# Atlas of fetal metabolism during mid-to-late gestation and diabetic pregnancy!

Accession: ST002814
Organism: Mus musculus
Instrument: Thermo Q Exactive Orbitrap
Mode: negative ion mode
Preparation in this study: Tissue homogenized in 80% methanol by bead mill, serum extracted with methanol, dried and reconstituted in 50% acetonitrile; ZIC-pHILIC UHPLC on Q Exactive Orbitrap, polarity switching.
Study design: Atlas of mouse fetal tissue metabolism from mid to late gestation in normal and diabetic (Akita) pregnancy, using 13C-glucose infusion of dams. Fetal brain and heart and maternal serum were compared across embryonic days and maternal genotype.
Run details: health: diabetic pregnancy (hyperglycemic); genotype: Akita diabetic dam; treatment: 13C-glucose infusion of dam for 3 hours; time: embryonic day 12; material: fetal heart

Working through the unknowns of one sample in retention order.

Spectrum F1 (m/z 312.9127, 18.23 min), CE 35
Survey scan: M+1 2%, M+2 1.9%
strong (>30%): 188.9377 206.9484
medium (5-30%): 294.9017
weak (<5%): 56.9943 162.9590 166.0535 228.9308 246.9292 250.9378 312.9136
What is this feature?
Likely inorganic or metal-containing ion. (p = 0.80)

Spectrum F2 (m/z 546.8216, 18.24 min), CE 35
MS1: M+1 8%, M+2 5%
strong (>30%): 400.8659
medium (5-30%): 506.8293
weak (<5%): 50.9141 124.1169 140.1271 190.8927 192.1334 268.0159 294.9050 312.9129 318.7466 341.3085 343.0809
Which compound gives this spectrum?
Likely inorganic or metal-containing ion. (p = 0.80)

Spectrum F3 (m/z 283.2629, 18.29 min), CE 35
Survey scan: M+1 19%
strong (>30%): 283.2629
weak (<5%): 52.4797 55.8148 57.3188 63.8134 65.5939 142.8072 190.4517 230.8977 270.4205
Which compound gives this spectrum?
Tentative composition C18H35O2-. This scan alone may not settle the call.

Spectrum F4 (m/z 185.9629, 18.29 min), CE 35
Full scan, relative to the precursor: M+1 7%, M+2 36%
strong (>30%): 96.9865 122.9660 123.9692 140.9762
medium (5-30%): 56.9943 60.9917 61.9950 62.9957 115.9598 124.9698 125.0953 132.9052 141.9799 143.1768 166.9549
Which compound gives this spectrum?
Likely inorganic or metal-containing ion. (p = 0.80)

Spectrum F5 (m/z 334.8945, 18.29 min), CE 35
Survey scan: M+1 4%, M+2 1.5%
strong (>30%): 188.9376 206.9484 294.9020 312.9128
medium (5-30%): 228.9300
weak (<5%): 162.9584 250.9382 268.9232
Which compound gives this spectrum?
Likely inorganic or metal-containing ion. (p = 0.80)

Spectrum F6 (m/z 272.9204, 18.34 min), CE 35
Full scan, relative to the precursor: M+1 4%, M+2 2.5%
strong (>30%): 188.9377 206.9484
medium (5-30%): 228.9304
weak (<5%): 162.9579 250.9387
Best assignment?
Likely inorganic or metal-containing ion. (p = 0.80)

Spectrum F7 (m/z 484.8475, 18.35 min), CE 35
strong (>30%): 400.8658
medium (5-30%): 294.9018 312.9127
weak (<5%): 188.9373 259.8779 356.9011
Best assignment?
Likely inorganic or metal-containing ion. (p = 0.80)

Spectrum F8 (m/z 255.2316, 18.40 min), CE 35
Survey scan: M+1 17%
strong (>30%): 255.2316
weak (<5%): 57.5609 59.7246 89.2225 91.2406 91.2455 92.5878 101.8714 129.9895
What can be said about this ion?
Tentative composition C16H31O2-. This scan alone may not settle the call.

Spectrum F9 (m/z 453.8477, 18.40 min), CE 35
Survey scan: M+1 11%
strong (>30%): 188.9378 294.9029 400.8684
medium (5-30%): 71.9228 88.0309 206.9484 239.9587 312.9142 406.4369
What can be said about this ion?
Likely inorganic or metal-containing ion. (p = 0.80)

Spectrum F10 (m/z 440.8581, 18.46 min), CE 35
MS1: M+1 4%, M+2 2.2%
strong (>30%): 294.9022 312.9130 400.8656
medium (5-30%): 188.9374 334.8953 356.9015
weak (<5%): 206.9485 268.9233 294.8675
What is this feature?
Likely inorganic or metal-containing ion. (p = 0.80)

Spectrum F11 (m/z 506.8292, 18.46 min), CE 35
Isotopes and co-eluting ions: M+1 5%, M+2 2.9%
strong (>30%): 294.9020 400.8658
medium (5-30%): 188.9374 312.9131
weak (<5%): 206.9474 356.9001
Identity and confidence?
Likely inorganic or metal-containing ion. (p = 0.80)

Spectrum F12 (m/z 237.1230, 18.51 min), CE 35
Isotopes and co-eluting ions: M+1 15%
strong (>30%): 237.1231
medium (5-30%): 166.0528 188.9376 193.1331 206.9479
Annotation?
Tentative composition C12H17N2O3-. This scan alone may not settle the call.

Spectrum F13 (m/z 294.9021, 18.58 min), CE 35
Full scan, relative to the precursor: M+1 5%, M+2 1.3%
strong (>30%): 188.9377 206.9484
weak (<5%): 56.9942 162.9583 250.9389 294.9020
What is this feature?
Likely inorganic or metal-containing ion. (p = 0.80)

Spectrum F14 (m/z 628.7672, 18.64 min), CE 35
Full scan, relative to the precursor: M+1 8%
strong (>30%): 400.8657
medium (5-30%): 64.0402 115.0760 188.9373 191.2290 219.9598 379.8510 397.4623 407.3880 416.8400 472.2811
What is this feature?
Likely inorganic or metal-containing ion. This scan alone may not settle the call. (p = 0.78)

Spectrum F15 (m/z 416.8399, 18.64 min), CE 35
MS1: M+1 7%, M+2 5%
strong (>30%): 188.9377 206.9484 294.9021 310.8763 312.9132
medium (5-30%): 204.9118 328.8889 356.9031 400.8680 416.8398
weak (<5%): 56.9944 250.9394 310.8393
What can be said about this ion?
Likely inorganic or metal-containing ion. (p = 0.80)
